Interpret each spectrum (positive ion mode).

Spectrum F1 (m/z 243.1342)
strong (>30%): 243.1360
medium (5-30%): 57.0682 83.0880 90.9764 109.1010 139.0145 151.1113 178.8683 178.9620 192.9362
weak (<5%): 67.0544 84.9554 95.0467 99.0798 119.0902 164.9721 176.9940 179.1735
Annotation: Ion formula C14H20NaO2+; adduct and structure open. This ion alone may not settle the call. It comes off at 14.8 min.

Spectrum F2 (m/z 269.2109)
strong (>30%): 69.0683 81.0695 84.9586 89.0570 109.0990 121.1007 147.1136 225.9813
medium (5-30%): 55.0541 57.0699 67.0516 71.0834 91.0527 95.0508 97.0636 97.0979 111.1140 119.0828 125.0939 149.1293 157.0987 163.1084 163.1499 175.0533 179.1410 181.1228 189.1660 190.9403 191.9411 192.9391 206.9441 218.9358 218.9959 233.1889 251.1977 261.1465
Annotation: Ion formula C16H29O3+; adduct and structure open. Some main peaks are unassigned, so the spectrum may be mixed. It comes off at 14.8 min.

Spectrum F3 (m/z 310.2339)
strong (>30%): 278.2086 [C15H29NNaO2+ loss of CH4O] 310.2333 [precursor]
medium (5-30%): 55.0523 57.0700 [C4H9+] 71.0854 [C5H11+] 73.0295 80.0518 83.0488 [C5H7O+] 84.9586 95.0874 177.9916 185.0451 247.0757 263.9529 293.2110
weak (<5%): 85.0255 [C2H6NaO2+]
Annotation: Tentative composition C16H33NNaO3+. This ion alone may not settle the call. Estimated probability 0.50. It comes off at 14.8 min.

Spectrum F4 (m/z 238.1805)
strong (>30%): 221.1527 [C14H21O2+ loss of NH3] 238.1796 [precursor]
medium (5-30%): 57.0699 [C4H9+] 59.0486 [C3H7O+] 165.0898 [C10H13O2+ loss of C4H11N]
Annotation: Tentative composition C14H24NO2+. Estimated probability 0.90. It comes off at 14.8 min.

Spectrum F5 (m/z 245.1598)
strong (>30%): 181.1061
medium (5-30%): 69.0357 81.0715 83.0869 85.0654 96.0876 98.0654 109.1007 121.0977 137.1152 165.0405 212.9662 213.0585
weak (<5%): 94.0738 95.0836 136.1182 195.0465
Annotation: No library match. No confident formula. It comes off at 14.8 min.

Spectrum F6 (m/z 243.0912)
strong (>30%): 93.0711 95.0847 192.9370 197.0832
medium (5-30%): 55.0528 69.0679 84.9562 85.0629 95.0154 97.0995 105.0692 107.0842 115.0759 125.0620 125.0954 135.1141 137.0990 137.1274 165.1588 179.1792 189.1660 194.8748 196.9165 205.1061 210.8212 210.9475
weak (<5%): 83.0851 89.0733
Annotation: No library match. No confident formula. It comes off at 14.9 min.

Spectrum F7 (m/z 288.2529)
strong (>30%): 242.2470 [C15H32NO+ loss of CH2O2] 288.2526 [precursor]
medium (5-30%): 57.0698 [C4H9+] 71.0853 [C5H11+] 74.0593 [C3H8NO+] 88.0743 [C4H10NO+] 270.2460
weak (<5%): 56.0490 [C3H6N+] 69.0710 85.1025 88.9786 102.0528 116.0720 120.0645 [C4H10NO3+] 197.0851 243.2519 265.0622
Annotation: Ion C16H34NO3+, likely [M+H]+ of C16H33NO3; structure open. Estimated probability 0.94. It comes off at 14.9 min.
Chance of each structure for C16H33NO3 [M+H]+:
- 2-[dodecyl(2-hydroxyethyl)amino]acetic acid, CCCCCCCCCCCCN(CCO)CC(=O)O 0.25
- other 0.75

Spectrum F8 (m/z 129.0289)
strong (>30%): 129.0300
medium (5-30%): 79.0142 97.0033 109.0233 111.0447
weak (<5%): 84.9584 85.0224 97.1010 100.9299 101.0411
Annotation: Ion C4H5N2O3+, likely [M+H]+ of C4H4N2O3; structure open. It comes off at 15.0 min.

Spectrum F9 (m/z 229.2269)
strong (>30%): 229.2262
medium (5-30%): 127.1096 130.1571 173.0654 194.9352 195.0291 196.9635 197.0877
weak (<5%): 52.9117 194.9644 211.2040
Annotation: Ion formula C13H29N2O+; adduct and structure open. A better scan would help confirm this. It comes off at 15.0 min.

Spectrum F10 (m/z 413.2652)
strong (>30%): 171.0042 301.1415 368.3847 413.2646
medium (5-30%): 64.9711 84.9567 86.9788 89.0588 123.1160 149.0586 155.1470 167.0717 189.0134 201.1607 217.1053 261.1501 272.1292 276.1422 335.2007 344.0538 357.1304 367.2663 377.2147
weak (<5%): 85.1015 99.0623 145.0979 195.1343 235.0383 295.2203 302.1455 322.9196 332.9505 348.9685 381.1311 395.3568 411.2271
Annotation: Tentative composition C24H38NaO4+. It comes off at 15.1 min.

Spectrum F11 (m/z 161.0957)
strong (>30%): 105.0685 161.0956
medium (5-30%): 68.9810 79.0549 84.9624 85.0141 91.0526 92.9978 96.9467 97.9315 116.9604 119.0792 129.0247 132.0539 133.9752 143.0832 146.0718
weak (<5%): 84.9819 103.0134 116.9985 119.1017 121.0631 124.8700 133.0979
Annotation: Ion formula C11H13O+; adduct and structure open. It comes off at 15.1 min.

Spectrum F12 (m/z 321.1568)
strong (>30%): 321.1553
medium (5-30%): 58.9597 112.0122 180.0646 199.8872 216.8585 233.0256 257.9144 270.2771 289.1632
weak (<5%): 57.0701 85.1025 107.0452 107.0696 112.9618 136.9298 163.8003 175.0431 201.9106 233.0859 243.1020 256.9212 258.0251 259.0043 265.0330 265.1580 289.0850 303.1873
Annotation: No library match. No confident formula. It comes off at 15.1 min.

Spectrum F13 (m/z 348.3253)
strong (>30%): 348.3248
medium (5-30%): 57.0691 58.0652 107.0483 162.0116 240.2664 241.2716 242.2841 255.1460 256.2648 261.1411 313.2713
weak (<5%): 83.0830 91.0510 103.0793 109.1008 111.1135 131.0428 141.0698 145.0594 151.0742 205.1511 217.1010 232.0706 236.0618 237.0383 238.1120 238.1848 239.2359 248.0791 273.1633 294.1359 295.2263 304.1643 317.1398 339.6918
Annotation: Tentative composition C23H42NO+. It comes off at 15.1 min.

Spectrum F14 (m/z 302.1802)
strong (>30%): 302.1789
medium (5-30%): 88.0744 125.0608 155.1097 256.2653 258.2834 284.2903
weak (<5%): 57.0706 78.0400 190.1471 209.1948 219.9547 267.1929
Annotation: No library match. No confident formula. It comes off at 15.2 min.

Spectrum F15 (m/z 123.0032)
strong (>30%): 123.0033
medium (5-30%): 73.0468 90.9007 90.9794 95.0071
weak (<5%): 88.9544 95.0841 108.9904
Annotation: Likely inorganic or metal-containing ion. Estimated probability 0.80. It comes off at 15.2 min.

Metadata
Species: Mus musculus
MS platform: 6545 Q-TOF LC/MS
Health: healthy
Latitude and longitude as deposited: 40.00 N, 83.02 W
Extract: chloroform-methanol-water (1:3:1)
Treatment: no ARDS, untreated
Material: bronchoalveolar lavage fluid
Data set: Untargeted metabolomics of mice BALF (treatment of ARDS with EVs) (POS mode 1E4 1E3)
